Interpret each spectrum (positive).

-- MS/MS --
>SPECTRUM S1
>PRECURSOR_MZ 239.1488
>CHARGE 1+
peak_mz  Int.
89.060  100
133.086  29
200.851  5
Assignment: [M+H]+ of C10H22O6; best candidate, uncertain: pentaethylene glycol, OCCOCCOCCOCCOCCO. Likely class: Organooxygen compounds. tR 157 s.
Structure candidates for C10H22O6 [M+H]+, most likely first: pentaethylene glycol, OCCOCCOCCOCCOCCO (67%) | other (33%)
Assigned peaks: 89.060: C4H9O2+ | 133.086: C6H13O3+

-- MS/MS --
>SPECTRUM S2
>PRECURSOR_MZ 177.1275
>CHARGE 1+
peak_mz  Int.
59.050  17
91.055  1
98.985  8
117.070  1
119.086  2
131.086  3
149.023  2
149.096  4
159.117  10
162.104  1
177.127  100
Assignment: Likely formula C12H16O ([M+H]+, ion C12H17O+). tR 202 s.
Assigned peaks: 59.050: C3H7O+ | 91.055: C7H7+ | 117.070: C9H9+ | 119.086: C9H11+ | 131.086: C10H11+ | 149.096: C10H13O+ | 159.117: C12H15+ | 177.127: precursor

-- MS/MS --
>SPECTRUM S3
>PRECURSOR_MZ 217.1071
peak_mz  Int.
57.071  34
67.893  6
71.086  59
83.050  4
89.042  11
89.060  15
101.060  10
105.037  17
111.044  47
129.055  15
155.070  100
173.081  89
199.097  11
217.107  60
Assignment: The ion is C10H17O5+. This scan alone may not settle the call. tR 141 s.
Assigned peaks: 57.071: C4H9+ | 71.086: C5H11+ | 83.050: C5H7O+ | 89.060: C4H9O2+ | 101.060: C5H9O2+ | 111.044: C6H7O2+ | 129.055: C6H9O3+ | 155.070: C8H11O3+ | 173.081: C8H13O4+ | 199.097: C10H15O4+ | 217.107: precursor

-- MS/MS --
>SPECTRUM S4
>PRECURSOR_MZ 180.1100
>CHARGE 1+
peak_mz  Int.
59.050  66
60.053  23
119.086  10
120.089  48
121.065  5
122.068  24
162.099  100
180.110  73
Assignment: The ion is C11H15O2+. The selected precursor is its M+1 isotope peak. tR 167 s.

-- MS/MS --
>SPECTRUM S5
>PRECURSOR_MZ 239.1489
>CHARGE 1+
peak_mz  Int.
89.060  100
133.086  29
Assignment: [M+H]+ of C10H22O6, probably pentaethylene glycol, OCCOCCOCCOCCOCCO. tR 187 s.
Structure candidates for C10H22O6 [M+H]+, most likely first: pentaethylene glycol, OCCOCCOCCOCCOCCO (72%) | other (28%)
Assigned peaks: 89.060: C4H9O2+ | 133.086: C6H13O3+

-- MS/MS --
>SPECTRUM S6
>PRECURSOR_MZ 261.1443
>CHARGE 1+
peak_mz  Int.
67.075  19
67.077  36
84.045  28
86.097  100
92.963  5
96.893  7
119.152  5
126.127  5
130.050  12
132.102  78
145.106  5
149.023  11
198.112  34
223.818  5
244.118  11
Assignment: Tentatively gamma-Glutamylleucine, CC(C)CC(NC(=O)CCC(N)C(=O)O)C(=O)O or a related isomer (C11H20N2O5, [M+H]+). Likely class: Carboxylic acids and derivatives. tR 178 s.
Structure candidates for C11H20N2O5 [M+H]+, most likely first: gamma-Glutamylleucine, CC(C)CC(NC(=O)CCC(N)C(=O)O)C(=O)O (55%) | gamma-Glu-Ile, CCC(C)C(NC(=O)CCC(N)C(=O)O)C(=O)O (15%) | 2-[[(4S)-4-amino-4-carboxybutanoyl]amino]hexanoic acid, CCCCC(NC(=O)CCC(N)C(=O)O)C(=O)O (8%) | other (22%)
Assigned peaks: 84.045: C4H6NO+ | 86.097: C5H12N+ | 130.050: C5H8NO3+ | 132.102: C6H14NO2+ | 198.112: C10H16NO3+ | 244.118: C11H18NO5+

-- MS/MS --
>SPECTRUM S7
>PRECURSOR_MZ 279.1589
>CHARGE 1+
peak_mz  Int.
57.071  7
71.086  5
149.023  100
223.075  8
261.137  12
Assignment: Likely formula C16H22O4 ([M+H]+, ion C16H23O4+). Likely class: Benzene and substituted derivatives. tR 117 s.
Structure candidates for C16H22O4 [M+H]+, most likely first: Diisobutyl phthalate, CC(C)COC(=O)c1ccccc1C(=O)OCC(C)C (23%) | MEHP, CCCCC(CC)COC(=O)c1ccccc1C(=O)O (13%) | Octyl hydrogen phthalate, CCCCCCCCOC(=O)c1ccccc1C(=O)O (10%) | Dibutyl phthalate, CCCCOC(=O)c1ccccc1C(=O)OCCCC (9%) | other (45%)
Assigned peaks: 57.071: C4H9+ | 71.086: C5H11+ | 149.023: C8H5O3+

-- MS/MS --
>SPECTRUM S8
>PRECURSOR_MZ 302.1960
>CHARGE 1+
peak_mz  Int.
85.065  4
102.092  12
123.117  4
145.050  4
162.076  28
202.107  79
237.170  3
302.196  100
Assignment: [M+H]+ of C15H27NO5, probably CC1(C)CC(O)CC(C)(C)N1CCOC(=O)CCC(=O)O. tR 108 s.
Structure candidates for C15H27NO5 [M+H]+, most likely first: CC1(C)CC(O)CC(C)(C)N1CCOC(=O)CCC(=O)O (73%) | other (27%)
Assigned peaks: 85.065: C5H9O+ | 102.092: C5H12NO+ | 123.117: C9H15+ | 145.050: C6H9O4+ | 162.076: C6H12NO4+ | 202.107: C9H16NO4+ | 237.170: C11H25O5+ | 302.196: precursor

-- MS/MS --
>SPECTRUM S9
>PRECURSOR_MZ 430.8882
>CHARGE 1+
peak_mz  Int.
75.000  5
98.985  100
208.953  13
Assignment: Reads as inorganic or metal-containing ion. tR 175 s.

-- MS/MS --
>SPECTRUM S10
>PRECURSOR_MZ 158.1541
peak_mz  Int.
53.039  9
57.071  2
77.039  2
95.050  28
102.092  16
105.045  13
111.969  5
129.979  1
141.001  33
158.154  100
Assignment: Likely formula C9H19NO ([M+H]+, ion C9H20NO+). tR 199 s.

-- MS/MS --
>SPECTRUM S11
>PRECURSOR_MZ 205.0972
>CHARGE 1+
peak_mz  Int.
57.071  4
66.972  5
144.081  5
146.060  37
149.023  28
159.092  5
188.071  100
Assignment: [M+H]+ of C11H12N2O2, probably Tryptophan, NC(Cc1c[nH]c2ccccc12)C(=O)O. Likely class: Indoles and derivatives. tR 153 s.
Structure candidates for C11H12N2O2 [M+H]+, most likely first: Tryptophan, NC(Cc1c[nH]c2ccccc12)C(=O)O (81%) | other (19%)
Assigned peaks: 57.071: C4H9+ | 144.081: C10H10N+ | 146.060: C9H8NO+ | 159.092: C10H11N2+ tryptophan immonium | 188.071: C11H10NO2+

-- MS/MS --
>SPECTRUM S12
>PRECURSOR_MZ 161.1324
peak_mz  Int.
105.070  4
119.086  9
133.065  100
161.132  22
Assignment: The ion is C12H17+. tR 192 s.

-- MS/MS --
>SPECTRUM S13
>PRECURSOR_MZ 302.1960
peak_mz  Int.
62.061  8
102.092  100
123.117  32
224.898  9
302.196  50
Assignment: [M+H]+ of C15H27NO5; best candidate, uncertain: CC1(C)CC(OC(=O)CCC(=O)O)CC(C)(C)N1CCO. tR 153 s.
Structure candidates for C15H27NO5 [M+H]+, most likely first: CC1(C)CC(OC(=O)CCC(=O)O)CC(C)(C)N1CCO (63%) | CC1(C)CC(O)CC(C)(C)N1CCOC(=O)CCC(=O)O (5%) | CCON1C(C)(C)CC(OC(=O)CCC(=O)O)CC1(C)C (4%) | CC(O)N1C(C)(C)CC(OC(=O)CCC(=O)O)CC1(C)C (3%) | other (25%)
Assigned peaks: 62.061: C2H8NO+ | 102.092: C5H12NO+ | 123.117: C9H15+ | 302.196: precursor

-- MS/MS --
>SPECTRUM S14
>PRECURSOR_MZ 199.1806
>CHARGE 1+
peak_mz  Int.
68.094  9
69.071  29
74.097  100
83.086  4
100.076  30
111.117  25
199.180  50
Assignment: Likely formula C11H22N2O ([M+H]+, ion C11H23N2O+). Likely class: Organic carbonic acids and derivatives. tR 113 s.
Structure candidates for C11H22N2O [M+H]+, most likely first: 3-cyclohexyl-1,1-diethylurea, CCN(CC)C(=O)NC1CCCCC1 (11%) | other (89%)
Assigned peaks: 69.071: C5H9+ | 74.097: C4H12N+ | 83.086: C6H11+ | 100.076: C5H10NO+ | 111.117: C8H15+ | 199.180: precursor

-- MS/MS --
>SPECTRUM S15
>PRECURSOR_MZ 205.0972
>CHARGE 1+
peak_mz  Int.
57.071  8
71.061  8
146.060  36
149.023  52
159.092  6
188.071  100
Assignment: Tentatively Tryptophan, NC(Cc1c[nH]c2ccccc12)C(=O)O or a related isomer (C11H12N2O2, [M+H]+). Likely class: Indoles and derivatives. tR 122 s.
Structure candidates for C11H12N2O2 [M+H]+, most likely first: Tryptophan, NC(Cc1c[nH]c2ccccc12)C(=O)O (29%) | 2-(1H-indol-3-ylmethylamino)acetic acid, O=C(O)CNCc1c[nH]c2ccccc12 (9%) | other (62%)
Assigned peaks: 57.071: C4H9+ | 71.061: C3H7N2+ | 146.060: C9H8NO+ | 159.092: C10H11N2+ | 188.071: C11H10NO2+

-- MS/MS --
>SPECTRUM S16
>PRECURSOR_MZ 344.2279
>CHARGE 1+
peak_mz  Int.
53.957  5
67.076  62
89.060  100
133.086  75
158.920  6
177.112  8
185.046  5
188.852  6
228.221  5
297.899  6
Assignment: Likely heptaethylene glycol, OCCOCCOCCOCCOCCOCCOCCO or a close isomer (C14H30O8, [M+NH4]+). Likely class: Organooxygen compounds. tR 209 s.
Structure candidates for C14H30O8 [M+NH4]+, most likely first: heptaethylene glycol, OCCOCCOCCOCCOCCOCCOCCO (43%) | other (57%)
Assigned peaks: 89.060: C4H9O2+ | 133.086: C6H13O3+ | 177.112: C8H17O4+

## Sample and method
Study organism: Bathymodiolus antarcticus|1684310
Acquired on: Q Exactive
Preparation in this study: Gill filament tissue extracts analysed by UPLC-MS/MS on a Q Exactive.
Material: gill filament
Project: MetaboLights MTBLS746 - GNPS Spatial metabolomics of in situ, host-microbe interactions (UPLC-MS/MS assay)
